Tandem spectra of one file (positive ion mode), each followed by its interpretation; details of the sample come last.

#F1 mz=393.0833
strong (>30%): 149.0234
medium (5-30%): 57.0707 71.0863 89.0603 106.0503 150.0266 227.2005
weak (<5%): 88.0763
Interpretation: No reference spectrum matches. Formula: undetermined. By mass alone: 106.0503 C3H8NO3+, 89.0603 C4H9O2+, 71.0863 C5H11+. RT 23.9 min.

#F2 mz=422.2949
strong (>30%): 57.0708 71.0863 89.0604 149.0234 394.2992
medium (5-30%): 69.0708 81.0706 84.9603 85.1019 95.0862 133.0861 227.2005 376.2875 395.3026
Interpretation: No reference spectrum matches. Formula: undetermined. By mass alone: 133.0861 C6H13O3+, 95.0862 C7H11+, 89.0604 C4H9O2+, 85.1019 C6H13+, 81.0706 C6H9+, 71.0863 C5H11+, 69.0708 C5H9+. Possible markers: 133.0861 (polyethylene glycol unit), 89.0604 (polyethylene glycol unit). RT 24.1 min.

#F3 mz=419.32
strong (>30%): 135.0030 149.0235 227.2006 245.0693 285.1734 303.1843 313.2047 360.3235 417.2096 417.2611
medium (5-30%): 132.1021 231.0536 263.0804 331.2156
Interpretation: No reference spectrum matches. Formula: undetermined. By mass alone: 132.1021 C6H14NO2+. RT 24.0 min.

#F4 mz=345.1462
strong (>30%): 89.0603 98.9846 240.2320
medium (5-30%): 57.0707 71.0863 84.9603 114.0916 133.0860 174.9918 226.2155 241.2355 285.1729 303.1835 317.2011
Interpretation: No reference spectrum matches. Formula: undetermined. By mass alone: 114.0916 C6H12NO+, 89.0603 C4H9O2+, 71.0863 C5H11+, 57.0707 C4H9+. Possible markers: 89.0603 (polyethylene glycol unit). RT 23.9 min.

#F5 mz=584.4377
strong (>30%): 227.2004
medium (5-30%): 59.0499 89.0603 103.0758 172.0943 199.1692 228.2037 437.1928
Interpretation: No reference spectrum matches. Formula: undetermined. By mass alone: 103.0758 C5H11O2+, 89.0603 C4H9O2+, 59.0499 C3H7O+. RT 23.9 min.

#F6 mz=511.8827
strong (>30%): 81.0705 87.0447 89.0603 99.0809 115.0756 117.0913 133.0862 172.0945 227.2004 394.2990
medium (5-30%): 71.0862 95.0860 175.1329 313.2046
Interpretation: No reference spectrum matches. Formula: undetermined. By mass alone: 133.0862 C6H13O3+, 117.0913 C6H13O2+, 115.0756 C6H11O2+, 99.0809 C6H11O+, 95.0860 C7H11+, 89.0603 C4H9O2+, 87.0447 C4H7O2+, 81.0705 C6H9+, 71.0862 C5H11+. Possible markers: 133.0862 (polyethylene glycol unit), 89.0603 (polyethylene glycol unit). RT 24.1 min.

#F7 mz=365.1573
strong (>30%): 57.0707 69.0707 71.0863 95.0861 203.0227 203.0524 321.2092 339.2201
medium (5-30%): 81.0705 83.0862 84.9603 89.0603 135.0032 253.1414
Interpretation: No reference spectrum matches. Formula: undetermined. By mass alone: 95.0861 C7H11+, 89.0603 C4H9O2+, 83.0862 C6H11+, 81.0705 C6H9+, 71.0863 C5H11+, 69.0707 C5H9+. Possible markers: 89.0603 (polyethylene glycol unit). RT 23.9 min.

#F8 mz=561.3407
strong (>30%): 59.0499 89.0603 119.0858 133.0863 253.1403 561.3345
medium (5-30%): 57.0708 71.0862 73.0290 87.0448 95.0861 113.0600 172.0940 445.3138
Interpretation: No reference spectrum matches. Formula: undetermined. By mass alone: 133.0863 C6H13O3+, 119.0858 C9H11+, 113.0600 C6H9O2+, 95.0861 C7H11+, 89.0603 C4H9O2+, 87.0448 C4H7O2+, 73.0290 C3H5O2+, 71.0862 C5H11+, 59.0499 C3H7O+. Possible markers: 133.0863 (polyethylene glycol unit), 89.0603 (polyethylene glycol unit). RT 23.8 min.

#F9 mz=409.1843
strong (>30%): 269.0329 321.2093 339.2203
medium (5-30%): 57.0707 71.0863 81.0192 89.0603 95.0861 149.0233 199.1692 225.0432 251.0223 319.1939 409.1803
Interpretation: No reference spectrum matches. Formula: undetermined. By mass alone: 95.0861 C7H11+, 89.0603 C4H9O2+, 71.0863 C5H11+, 57.0707 C4H9+. Possible markers: 89.0603 (polyethylene glycol unit). RT 23.9 min.

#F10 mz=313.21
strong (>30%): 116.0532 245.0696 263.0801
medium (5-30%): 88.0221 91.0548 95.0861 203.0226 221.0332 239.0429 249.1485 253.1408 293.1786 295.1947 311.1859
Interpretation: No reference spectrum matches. Formula: undetermined. By mass alone: 95.0861 C7H11+, 91.0548 C7H7+. RT 24.1 min.

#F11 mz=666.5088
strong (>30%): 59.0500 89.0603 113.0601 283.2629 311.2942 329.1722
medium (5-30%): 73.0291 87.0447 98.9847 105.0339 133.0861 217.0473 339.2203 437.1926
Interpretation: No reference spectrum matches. Formula: undetermined. By mass alone: 133.0861 C6H13O3+, 113.0601 C6H9O2+, 89.0603 C4H9O2+, 87.0447 C4H7O2+, 73.0291 C3H5O2+, 59.0500 C3H7O+. Possible markers: 133.0861 (polyethylene glycol unit), 89.0603 (polyethylene glycol unit). RT 24.0 min.

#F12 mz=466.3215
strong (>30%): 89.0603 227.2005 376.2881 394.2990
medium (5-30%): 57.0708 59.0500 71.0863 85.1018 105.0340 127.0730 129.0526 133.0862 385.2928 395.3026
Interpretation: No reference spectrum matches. Formula: undetermined. By mass alone: 133.0862 C6H13O3+, 89.0603 C4H9O2+, 85.1018 C6H13+, 71.0863 C5H11+, 59.0500 C3H7O+. Possible markers: 133.0862 (polyethylene glycol unit), 89.0603 (polyethylene glycol unit). RT 24.1 min.

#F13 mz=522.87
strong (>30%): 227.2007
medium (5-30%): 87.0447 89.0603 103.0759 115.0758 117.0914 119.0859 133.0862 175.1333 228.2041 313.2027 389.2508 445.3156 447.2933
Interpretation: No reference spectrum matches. Formula: undetermined. By mass alone: 133.0862 C6H13O3+, 119.0859 C9H11+, 117.0914 C6H13O2+, 115.0758 C6H11O2+, 103.0759 C5H11O2+, 89.0603 C4H9O2+, 87.0447 C4H7O2+. Possible markers: 89.0603 (polyethylene glycol unit). RT 23.9 min.

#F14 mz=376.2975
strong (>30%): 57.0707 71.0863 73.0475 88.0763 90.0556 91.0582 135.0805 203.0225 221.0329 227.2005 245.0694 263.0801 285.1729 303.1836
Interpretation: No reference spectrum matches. Formula: undetermined. By mass alone: 90.0556 C3H8NO2+, 88.0763 C4H10NO+, 71.0863 C5H11+, 57.0707 C4H9+. RT 23.8 min.

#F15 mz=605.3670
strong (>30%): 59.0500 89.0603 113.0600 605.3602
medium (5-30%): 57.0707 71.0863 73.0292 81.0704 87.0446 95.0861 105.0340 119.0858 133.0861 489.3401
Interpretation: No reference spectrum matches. Formula: undetermined. By mass alone: 133.0861 C6H13O3+, 119.0858 C9H11+, 113.0600 C6H9O2+, 95.0861 C7H11+, 89.0603 C4H9O2+, 87.0446 C4H7O2+, 81.0704 C6H9+, 73.0292 C3H5O2+, 71.0863 C5H11+, 59.0500 C3H7O+, 57.0707 C4H9+. Possible markers: 133.0861 (polyethylene glycol unit), 89.0603 (polyethylene glycol unit). RT 23.8 min.

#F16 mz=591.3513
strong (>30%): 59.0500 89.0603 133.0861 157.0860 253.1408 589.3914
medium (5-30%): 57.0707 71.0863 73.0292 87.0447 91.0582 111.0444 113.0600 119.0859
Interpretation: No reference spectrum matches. Formula: undetermined. By mass alone: 133.0861 C6H13O3+, 119.0859 C9H11+, 113.0600 C6H9O2+, 111.0444 C6H7O2+, 89.0603 C4H9O2+, 87.0447 C4H7O2+, 73.0292 C3H5O2+, 71.0863 C5H11+, 59.0500 C3H7O+. Possible markers: 133.0861 (polyethylene glycol unit), 89.0603 (polyethylene glycol unit). RT 23.8 min.

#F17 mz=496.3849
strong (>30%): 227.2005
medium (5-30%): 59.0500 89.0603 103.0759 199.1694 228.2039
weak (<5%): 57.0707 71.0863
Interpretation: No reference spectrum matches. Formula: undetermined. By mass alone: 103.0759 C5H11O2+, 89.0603 C4H9O2+, 59.0500 C3H7O+. RT 23.9 min.

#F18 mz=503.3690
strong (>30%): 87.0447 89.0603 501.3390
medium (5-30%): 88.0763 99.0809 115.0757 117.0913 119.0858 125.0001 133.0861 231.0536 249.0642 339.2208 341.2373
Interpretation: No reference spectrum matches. Formula: undetermined. By mass alone: 133.0861 C6H13O3+, 119.0858 C9H11+, 117.0913 C6H13O2+, 115.0757 C6H11O2+, 99.0809 C6H11O+, 89.0603 C4H9O2+, 88.0763 C4H10NO+, 87.0447 C4H7O2+. Possible markers: 89.0603 (polyethylene glycol unit). RT 23.9 min.

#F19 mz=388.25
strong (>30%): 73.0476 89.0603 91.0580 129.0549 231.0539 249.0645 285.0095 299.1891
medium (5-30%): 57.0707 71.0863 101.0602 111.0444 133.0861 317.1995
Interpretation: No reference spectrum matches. Formula: undetermined. By mass alone: 133.0861 C6H13O3+, 129.0549 C6H9O3+, 111.0444 C6H7O2+, 101.0602 C5H9O2+, 89.0603 C4H9O2+, 71.0863 C5H11+. Possible markers: 133.0861 (polyethylene glycol unit), 89.0603 (polyethylene glycol unit). RT 24.0 min.

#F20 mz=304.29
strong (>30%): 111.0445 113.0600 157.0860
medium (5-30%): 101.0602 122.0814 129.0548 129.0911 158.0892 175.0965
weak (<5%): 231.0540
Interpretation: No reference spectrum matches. Formula: undetermined. By mass alone: 101.0602 C5H9O2+. RT 24.1 min.

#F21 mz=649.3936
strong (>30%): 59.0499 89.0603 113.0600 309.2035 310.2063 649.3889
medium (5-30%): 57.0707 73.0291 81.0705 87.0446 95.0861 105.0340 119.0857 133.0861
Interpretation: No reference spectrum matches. Formula: undetermined. By mass alone: 133.0861 C6H13O3+, 119.0857 C9H11+, 113.0600 C6H9O2+, 95.0861 C7H11+, 89.0603 C4H9O2+, 87.0446 C4H7O2+, 81.0705 C6H9+, 73.0291 C3H5O2+, 59.0499 C3H7O+. Possible markers: 133.0861 (polyethylene glycol unit), 89.0603 (polyethylene glycol unit). RT 23.9 min.

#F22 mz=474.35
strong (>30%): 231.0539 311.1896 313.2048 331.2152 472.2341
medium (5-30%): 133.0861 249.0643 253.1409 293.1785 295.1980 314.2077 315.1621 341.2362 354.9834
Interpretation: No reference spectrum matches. Formula: undetermined. By mass alone: 133.0861 C6H13O3+. Possible markers: 133.0861 (polyethylene glycol unit). RT 23.9 min.

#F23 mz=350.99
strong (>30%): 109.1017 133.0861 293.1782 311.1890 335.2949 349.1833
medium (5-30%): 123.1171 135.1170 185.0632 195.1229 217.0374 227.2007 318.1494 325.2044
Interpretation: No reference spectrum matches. Formula: undetermined. By mass alone: 135.1170 C10H15+, 133.0861 C6H13O3+, 123.1171 C9H15+, 109.1017 C8H13+. Possible markers: 133.0861 (polyethylene glycol unit). RT 23.9 min.

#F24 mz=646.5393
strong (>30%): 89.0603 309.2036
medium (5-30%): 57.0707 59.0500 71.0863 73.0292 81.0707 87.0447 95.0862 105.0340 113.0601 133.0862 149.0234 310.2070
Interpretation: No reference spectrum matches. Formula: undetermined. By mass alone: 133.0862 C6H13O3+, 113.0601 C6H9O2+, 95.0862 C7H11+, 89.0603 C4H9O2+, 87.0447 C4H7O2+, 81.0707 C6H9+, 73.0292 C3H5O2+, 71.0863 C5H11+, 59.0500 C3H7O+, 57.0707 C4H9+. Possible markers: 89.0603 (polyethylene glycol unit). RT 24.1 min.

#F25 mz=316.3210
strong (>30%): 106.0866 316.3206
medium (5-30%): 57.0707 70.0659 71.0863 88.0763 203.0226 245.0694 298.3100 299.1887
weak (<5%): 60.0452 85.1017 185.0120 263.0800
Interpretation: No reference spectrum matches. Formula: undetermined. By mass alone: 106.0866 C4H12NO2+, 88.0763 C4H10NO+, 85.1017 C6H13+, 71.0863 C5H11+, 70.0659 C4H8N+, 60.0452 C2H6NO+, 57.0707 C4H9+. RT 23.9 min.

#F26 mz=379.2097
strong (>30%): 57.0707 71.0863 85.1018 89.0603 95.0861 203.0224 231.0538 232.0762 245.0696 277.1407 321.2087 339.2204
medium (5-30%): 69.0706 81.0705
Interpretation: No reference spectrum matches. Formula: undetermined. By mass alone: 95.0861 C7H11+, 89.0603 C4H9O2+, 85.1018 C6H13+, 81.0705 C6H9+, 71.0863 C5H11+, 69.0706 C5H9+, 57.0707 C4H9+. Possible markers: 89.0603 (polyethylene glycol unit). RT 24.0 min.

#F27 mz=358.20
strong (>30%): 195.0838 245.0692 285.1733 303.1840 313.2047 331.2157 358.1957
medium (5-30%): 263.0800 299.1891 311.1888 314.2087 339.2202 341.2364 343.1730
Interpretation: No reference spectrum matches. Formula: undetermined. RT 24.1 min.

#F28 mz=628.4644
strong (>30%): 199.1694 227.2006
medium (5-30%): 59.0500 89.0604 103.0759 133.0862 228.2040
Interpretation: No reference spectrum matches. Formula: undetermined. By mass alone: 133.0862 C6H13O3+, 103.0759 C5H11O2+, 89.0604 C4H9O2+, 59.0500 C3H7O+. Possible markers: 89.0604 (polyethylene glycol unit). RT 24.1 min.

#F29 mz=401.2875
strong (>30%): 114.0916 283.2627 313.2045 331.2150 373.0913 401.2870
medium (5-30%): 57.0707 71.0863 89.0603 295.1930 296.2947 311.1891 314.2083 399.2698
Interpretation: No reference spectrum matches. Formula: undetermined. By mass alone: 114.0916 C6H12NO+, 89.0603 C4H9O2+, 71.0863 C5H11+, 57.0707 C4H9+. Possible markers: 89.0603 (polyethylene glycol unit). RT 23.9 min.

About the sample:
Organism or sample type: Theonella swinhoei
Instrument: Q Exactive
Preparation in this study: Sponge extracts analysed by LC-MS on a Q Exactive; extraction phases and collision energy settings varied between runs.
Study: Theonella swinhoei (white chemotype)
